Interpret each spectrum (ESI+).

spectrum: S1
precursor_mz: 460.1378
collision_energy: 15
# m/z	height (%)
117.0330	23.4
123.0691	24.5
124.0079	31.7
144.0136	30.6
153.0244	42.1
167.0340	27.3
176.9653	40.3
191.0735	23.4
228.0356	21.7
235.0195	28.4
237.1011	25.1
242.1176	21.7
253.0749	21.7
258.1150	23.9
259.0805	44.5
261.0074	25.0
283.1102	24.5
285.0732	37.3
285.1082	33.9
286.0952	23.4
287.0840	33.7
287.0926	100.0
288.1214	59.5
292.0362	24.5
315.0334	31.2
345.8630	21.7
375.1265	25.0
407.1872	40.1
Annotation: Formula candidates: C18H26N3O9S+ (score 0.23, explains 95%). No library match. Retention time: 143 s.

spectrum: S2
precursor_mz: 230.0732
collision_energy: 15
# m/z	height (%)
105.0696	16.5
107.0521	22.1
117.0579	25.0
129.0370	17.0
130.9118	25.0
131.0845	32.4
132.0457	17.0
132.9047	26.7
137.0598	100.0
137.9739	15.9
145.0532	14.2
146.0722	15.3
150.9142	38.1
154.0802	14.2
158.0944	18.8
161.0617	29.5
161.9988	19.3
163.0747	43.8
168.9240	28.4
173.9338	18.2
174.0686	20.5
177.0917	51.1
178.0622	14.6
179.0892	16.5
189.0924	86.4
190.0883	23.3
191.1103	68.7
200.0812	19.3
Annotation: Ion formula C14H13ClN+; adduct and structure open. This scan alone may not settle the call. Some main peaks are unassigned, so the spectrum may be mixed. Retention time: 221 s.

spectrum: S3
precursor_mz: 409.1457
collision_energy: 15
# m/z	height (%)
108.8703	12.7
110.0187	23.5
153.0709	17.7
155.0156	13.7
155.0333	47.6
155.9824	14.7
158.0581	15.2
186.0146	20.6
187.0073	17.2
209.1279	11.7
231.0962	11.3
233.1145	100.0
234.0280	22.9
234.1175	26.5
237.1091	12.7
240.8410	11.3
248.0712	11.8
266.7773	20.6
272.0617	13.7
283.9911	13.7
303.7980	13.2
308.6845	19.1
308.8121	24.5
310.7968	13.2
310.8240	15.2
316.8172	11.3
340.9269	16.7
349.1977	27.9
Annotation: Mass differences fit C6H8O6 to 233.1145. Formula: undetermined. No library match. Retention time: 308 s.

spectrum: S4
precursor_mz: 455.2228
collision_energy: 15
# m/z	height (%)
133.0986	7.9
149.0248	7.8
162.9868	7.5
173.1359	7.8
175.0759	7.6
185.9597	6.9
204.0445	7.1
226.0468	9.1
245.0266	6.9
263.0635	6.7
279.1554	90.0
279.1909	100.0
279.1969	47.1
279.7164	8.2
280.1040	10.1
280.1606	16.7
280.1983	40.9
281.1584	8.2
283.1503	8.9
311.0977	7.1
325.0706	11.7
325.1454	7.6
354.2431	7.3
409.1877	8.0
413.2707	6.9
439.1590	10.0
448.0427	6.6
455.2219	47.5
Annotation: Mass differences fit C6H8O6 to 279.1909. Likely formula C21H36O9 ([M+Na]+, ion C21H36NaO9+). This scan alone may not settle the call. Retention time: 359 s.

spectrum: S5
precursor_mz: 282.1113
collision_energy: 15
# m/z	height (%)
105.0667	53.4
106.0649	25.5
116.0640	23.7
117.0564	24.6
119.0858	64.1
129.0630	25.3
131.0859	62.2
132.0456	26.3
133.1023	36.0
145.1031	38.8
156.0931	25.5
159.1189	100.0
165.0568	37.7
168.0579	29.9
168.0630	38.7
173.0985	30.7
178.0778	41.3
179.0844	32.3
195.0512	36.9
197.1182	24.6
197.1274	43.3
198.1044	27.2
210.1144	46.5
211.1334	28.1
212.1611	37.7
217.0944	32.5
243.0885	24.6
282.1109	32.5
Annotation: Fragments with one fitting formula: 133.1023 C10H13+, 131.0859 C10H11+, 119.0858 C9H11+. Formula: undetermined. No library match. Retention time: 369 s.

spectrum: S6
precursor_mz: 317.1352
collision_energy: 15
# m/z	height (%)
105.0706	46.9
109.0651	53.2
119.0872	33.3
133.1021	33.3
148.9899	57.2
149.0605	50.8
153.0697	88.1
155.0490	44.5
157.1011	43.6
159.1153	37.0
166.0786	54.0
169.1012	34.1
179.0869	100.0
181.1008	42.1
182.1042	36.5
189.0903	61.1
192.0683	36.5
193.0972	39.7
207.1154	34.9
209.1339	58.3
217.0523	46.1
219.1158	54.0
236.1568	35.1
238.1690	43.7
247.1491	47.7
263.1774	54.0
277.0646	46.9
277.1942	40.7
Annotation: Fragments with one fitting formula: 157.1011 C12H13+, 133.1021 C10H13+, 105.0706 C8H9+. Formula: undetermined. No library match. The spectrum may be mixed. Retention time: 403 s.

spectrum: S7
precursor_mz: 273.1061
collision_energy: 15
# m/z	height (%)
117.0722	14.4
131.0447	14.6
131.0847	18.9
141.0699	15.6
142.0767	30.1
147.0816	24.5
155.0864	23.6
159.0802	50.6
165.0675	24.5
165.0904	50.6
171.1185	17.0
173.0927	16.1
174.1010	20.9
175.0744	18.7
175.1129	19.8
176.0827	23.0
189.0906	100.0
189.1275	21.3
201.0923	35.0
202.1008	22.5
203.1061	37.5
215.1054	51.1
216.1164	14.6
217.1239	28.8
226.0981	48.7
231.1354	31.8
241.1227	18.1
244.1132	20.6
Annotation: Fragments with one fitting formula: 155.0864 C12H11+, 141.0699 C11H9+. Formula candidates: C16H18O2P+ (score 0.12, explains 83%). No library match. Retention time: 448 s.

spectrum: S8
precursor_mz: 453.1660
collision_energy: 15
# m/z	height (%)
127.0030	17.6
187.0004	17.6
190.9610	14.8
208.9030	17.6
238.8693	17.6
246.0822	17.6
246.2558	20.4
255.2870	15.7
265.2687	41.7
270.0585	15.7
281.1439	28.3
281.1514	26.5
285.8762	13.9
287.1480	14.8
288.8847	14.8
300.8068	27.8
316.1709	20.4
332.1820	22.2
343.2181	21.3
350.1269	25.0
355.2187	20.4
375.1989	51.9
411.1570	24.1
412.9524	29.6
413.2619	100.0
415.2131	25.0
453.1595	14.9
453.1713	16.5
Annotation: Mass differences fit C2H2O to 411.1570. Fragments with one fitting formula: 127.0030 C5H3O4+. Formula: undetermined. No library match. Retention time: 470 s.

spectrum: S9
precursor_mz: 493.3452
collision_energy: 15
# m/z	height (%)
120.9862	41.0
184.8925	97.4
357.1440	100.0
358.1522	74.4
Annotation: Ion formula probably C27H50NaO6+. This scan alone may not settle the call. Some main peaks are unassigned, so the spectrum may be mixed. Retention time: 691 s.

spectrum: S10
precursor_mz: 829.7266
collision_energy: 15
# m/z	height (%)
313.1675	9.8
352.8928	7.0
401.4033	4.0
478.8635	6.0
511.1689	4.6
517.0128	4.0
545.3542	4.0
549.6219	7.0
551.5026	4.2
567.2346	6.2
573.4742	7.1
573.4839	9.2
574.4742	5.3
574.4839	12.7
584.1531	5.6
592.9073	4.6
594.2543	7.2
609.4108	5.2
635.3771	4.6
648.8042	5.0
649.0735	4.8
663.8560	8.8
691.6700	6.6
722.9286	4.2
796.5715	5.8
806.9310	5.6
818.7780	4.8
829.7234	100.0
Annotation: Ion formula probably C53H97O6+. The call may need more than this one scan. Retention time: 709 s.

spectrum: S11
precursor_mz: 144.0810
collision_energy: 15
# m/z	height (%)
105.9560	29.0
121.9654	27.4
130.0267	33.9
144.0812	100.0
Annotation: Ion formula probably C10H10N+. May be an in-source fragment. The spectrum may be mixed. Retention time: 717 s.

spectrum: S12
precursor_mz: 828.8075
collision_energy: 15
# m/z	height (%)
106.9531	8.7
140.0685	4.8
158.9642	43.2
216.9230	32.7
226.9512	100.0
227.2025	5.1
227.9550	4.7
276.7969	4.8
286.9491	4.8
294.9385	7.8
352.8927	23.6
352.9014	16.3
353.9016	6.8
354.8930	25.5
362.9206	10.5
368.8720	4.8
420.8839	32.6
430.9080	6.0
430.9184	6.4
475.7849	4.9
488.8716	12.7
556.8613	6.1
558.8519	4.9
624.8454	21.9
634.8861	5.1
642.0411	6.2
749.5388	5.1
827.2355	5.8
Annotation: Reads as salt cluster ion (C11H11O22ClNa13+). Retention time: 800 s.

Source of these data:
Mass spectrometer: Waters SYNAPT G2-S
